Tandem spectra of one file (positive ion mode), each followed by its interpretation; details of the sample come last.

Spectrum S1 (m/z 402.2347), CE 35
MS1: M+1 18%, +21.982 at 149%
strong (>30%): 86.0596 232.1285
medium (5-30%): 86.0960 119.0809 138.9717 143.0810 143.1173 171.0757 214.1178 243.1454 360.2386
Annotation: No annotation. Retention time: 9.4 min.

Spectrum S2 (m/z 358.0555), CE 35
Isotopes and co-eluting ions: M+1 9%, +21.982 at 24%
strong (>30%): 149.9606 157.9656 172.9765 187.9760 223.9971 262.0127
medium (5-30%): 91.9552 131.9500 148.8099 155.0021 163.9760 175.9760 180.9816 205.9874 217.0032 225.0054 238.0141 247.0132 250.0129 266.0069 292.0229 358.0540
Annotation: Likely inorganic or metal-containing ion. Retention time: 8.0 min.

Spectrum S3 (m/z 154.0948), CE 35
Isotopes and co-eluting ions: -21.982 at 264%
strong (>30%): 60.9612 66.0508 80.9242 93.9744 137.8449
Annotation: Ion formula C5H13N3NaO+; adduct and structure open. Another ion of the same compound would help confirm this. Some main peaks are unassigned, so the spectrum may be mixed. Retention time: 9.2 min.

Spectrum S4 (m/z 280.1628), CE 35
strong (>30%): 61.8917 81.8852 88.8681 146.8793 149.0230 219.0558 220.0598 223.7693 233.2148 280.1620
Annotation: Ion formula C12H23N3NaO3+; adduct and structure open. Another ion of the same compound would help confirm this. The spectrum may be mixed. Retention time: 7.9 min.

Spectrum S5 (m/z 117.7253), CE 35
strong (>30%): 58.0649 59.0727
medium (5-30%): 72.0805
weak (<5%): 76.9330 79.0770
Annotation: Unassigned. The spectrum may be mixed. Retention time: 8.5 min.

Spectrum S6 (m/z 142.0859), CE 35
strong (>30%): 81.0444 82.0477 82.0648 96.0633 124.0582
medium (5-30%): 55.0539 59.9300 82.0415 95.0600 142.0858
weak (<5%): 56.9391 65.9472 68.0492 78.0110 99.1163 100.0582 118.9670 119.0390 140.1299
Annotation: Ion formula probably C7H12NO2+. Some main peaks are unassigned, so the spectrum may be mixed. The spectrum may be mixed. Retention time: 7.6 min.

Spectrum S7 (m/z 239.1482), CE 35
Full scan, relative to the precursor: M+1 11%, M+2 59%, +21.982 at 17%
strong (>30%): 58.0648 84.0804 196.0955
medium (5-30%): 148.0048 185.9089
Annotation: Unknown. Retention time: 8.8 min.

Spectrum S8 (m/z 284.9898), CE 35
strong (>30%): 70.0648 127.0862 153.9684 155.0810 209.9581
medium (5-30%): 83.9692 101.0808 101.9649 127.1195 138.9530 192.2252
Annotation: Losses from the precursor: C2H5NO2 to 209.9581. The spectrum may be mixed. Retention time: 7.8 min.

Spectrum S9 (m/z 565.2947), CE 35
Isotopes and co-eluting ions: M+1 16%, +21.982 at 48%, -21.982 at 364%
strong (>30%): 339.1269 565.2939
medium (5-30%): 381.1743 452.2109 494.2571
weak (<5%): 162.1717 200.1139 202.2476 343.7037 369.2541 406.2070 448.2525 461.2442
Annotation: Ion C24H42N6NaO8+, likely [M+Na]+ of C24H42N6O8; structure open. Another ion of the same compound would help confirm this. Retention time: 8.9 min.
Assigned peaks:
- 565.2939 precursor
- 494.2571 C21H37N5NaO7+
- 406.2070 C19H28N5O5+
- 339.1269 C12H20N4NaO6+
- 200.1139 C7H14N5O2+
- 162.1717 C6H20N5+

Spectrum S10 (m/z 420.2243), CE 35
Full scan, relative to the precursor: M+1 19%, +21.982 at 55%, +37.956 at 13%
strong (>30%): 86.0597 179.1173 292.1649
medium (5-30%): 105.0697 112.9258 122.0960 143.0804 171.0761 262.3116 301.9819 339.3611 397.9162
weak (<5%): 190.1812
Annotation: Unassigned. Retention time: 8.6 min.

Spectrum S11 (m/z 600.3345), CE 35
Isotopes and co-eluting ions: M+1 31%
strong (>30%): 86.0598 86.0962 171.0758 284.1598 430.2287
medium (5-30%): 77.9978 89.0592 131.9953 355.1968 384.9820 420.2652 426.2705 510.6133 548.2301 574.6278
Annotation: Unknown. Retention time: 9.3 min.

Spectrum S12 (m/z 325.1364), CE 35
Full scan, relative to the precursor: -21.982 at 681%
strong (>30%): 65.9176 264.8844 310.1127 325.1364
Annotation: Ion formula C13H22N2NaO6+; adduct and structure open. Another ion of the same compound would help confirm this. Retention time: 8.7 min.

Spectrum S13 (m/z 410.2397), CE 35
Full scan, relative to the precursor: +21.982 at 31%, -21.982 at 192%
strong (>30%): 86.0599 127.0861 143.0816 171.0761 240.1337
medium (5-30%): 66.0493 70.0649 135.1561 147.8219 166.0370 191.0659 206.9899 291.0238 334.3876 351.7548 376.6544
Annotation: Unknown. Retention time: 8.4 min.

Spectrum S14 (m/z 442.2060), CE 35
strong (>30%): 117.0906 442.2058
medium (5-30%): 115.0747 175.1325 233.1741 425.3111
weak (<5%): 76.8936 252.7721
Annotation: Ion formula probably C21H32NO9+. The spectrum may be mixed. Retention time: 8.6 min.
Assigned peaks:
- 442.2058 precursor
- 233.1741 C12H25O4+
- 175.1325 C9H19O3+
- 117.0906 C6H13O2+
- 115.0747 C6H11O2+

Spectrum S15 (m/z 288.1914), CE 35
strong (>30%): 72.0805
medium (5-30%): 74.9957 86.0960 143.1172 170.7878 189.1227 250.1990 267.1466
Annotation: Ion formula probably C13H26N3O4+. Retention time: 7.8 min.
Assigned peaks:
- 189.1227 C8H17N2O3+
- 143.1172 C7H15N2O+
- 86.0960 C5H12N+
- 72.0805 C4H10N+

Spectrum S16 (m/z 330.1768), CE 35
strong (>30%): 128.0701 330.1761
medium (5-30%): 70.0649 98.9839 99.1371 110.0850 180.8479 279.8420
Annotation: Unassigned. Retention time: 8.8 min.

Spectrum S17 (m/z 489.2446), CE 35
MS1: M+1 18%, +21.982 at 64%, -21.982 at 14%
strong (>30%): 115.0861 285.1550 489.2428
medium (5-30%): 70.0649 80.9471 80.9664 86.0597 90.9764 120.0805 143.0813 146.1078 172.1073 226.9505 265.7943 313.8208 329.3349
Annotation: Unknown. Retention time: 9.6 min.

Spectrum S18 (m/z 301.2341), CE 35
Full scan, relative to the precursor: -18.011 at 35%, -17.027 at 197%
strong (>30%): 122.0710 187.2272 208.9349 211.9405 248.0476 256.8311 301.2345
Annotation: Ion formula C13H29N6O2+; adduct and structure open. This scan alone may not settle the call. Some main peaks are unassigned, so the spectrum may be mixed. Retention time: 9.5 min.

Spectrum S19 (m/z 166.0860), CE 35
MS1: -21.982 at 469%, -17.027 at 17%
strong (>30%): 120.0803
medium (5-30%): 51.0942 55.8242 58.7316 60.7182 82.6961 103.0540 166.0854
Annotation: Ion formula C9H12NO2+; adduct and structure open. May be an in-source fragment. Retention time: 8.9 min.
Assigned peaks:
- 166.0854 precursor
- 120.0803 C8H10N+
- 103.0540 C8H7+

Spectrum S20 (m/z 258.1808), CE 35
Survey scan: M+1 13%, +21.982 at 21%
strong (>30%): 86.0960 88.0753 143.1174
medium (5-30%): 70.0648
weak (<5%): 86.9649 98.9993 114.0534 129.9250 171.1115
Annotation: Ion C12H24N3O3+, likely [M+H]+ of C12H23N3O3; structure open. Retention time: 7.9 min.
Assigned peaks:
- 171.1115 C8H15N2O2+
- 143.1174 C7H15N2O+
- 88.0753 C4H10NO+
- 86.0960 C5H12N+
- 70.0648 C4H8N+
Ranked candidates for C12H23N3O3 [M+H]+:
- CC(C)CC(N)C(=O)NCC(=O)N1CCOCC1 (in silico): 14%
- 2-amino-3-methyl-N-(2-morpholin-4-yl-2-oxoethyl)pentanamide, CCC(C)C(N)C(=O)NCC(=O)N1CCOCC1: 4%
- something else: 82%

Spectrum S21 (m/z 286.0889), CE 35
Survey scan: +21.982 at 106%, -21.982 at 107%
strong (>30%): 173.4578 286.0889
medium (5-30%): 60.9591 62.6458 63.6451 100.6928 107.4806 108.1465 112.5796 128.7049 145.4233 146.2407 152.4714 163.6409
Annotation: Ion formula probably C10H17NNaO7+. Another ion of the same compound would help confirm this. Some main peaks are unassigned, so the spectrum may be mixed. Retention time: 8.7 min.

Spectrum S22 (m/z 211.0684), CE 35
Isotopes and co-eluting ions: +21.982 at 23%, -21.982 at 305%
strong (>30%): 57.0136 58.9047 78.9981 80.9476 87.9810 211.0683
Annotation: Ion formula C7H12N2NaO4+; adduct and structure open. Another ion of the same compound would help confirm this. Some main peaks are unassigned, so the spectrum may be mixed. Retention time: 8.0 min.

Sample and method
Sample origin: Homo sapiens
MS platform: Obitrap ID-X Tribrid
Sample: clinical group: deceased body donor; decomposition stage: Skeletonised; time: 872 days post-mortem; method: HILIC, positive ESI, metabolomics; material: tibial bone
Study: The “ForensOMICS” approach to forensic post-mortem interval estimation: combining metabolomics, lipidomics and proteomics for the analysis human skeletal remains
